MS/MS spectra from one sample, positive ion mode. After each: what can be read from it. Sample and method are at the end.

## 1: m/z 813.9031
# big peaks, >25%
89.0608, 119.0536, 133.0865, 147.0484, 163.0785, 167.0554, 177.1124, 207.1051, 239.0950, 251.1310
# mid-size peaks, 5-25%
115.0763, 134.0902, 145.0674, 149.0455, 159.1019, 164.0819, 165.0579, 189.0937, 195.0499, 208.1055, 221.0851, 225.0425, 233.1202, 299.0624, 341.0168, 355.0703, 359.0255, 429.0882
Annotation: Fragments with one fitting formula: 115.0763 C6H11O2+. Formula: undetermined. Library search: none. Retention time: 9.5 min.

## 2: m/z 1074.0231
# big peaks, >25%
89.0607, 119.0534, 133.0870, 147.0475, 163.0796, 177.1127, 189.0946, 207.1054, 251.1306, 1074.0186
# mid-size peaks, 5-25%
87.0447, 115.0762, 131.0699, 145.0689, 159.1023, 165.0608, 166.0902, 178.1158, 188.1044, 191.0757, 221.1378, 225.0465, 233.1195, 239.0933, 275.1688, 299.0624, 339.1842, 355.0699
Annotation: Fragments with one fitting formula: 115.0762 C6H11O2+, 89.0607 C4H9O2+, 87.0447 C4H7O2+. Commonly read as 89.0607 (polyethylene glycol unit), though other structures fit. Formula: undetermined. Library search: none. Retention time: 9.8 min.

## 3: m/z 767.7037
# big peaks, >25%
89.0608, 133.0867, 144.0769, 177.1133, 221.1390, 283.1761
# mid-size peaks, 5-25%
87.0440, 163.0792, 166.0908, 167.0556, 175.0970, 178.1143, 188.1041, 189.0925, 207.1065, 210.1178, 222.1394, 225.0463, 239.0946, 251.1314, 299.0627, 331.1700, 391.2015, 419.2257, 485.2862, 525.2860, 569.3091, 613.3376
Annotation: Fragments with one fitting formula: 87.0440 C4H7O2+. Formula: undetermined. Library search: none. Retention time: 9.7 min.

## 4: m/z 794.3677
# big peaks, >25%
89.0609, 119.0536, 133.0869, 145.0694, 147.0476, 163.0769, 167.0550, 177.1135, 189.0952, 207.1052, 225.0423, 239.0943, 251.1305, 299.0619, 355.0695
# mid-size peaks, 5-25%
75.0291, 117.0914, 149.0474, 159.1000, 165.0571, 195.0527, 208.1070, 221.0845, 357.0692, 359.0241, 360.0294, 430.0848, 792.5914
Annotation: Fragments with one fitting formula: 117.0914 C6H13O2+. Formula: undetermined. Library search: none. Retention time: 9.5 min.

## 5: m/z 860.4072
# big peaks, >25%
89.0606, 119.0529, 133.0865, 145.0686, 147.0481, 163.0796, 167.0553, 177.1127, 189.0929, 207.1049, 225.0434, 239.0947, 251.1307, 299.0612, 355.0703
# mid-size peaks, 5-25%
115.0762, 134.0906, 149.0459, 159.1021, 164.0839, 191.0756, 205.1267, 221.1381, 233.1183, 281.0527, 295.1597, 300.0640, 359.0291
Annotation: Fragments with one fitting formula: 115.0762 C6H11O2+, 89.0606 C4H9O2+. Commonly read as 89.0606 (polyethylene glycol unit), though other structures fit. Formula: undetermined. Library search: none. Retention time: 9.5 min.

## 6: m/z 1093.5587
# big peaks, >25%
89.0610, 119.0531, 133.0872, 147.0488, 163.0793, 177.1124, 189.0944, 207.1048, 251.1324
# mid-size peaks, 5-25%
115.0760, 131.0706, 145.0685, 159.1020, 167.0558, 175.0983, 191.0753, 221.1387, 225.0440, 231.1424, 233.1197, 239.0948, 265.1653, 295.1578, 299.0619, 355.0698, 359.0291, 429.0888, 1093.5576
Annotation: Fragments with one fitting formula: 115.0760 C6H11O2+. Formula: undetermined. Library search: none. Retention time: 9.7 min.

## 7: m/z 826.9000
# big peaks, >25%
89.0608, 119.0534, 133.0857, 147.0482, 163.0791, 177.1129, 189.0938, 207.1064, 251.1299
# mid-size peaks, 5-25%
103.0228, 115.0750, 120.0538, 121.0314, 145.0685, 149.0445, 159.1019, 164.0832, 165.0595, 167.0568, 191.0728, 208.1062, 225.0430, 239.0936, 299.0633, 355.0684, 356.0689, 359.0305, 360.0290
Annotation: Fragments with one fitting formula: 89.0608 C4H9O2+. Commonly read as 89.0608 (polyethylene glycol unit), though other structures fit. Formula: undetermined. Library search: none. Retention time: 9.4 min.

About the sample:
Sample origin: Homo sapiens
Instrument: maXis
Clinical group: transplant recipients, chronic illness
Method: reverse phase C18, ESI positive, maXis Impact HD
Extract: methanol 100%
Treatment: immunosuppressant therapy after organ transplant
Side: Right
Material: hand skin swab
Time: lab visit
Study: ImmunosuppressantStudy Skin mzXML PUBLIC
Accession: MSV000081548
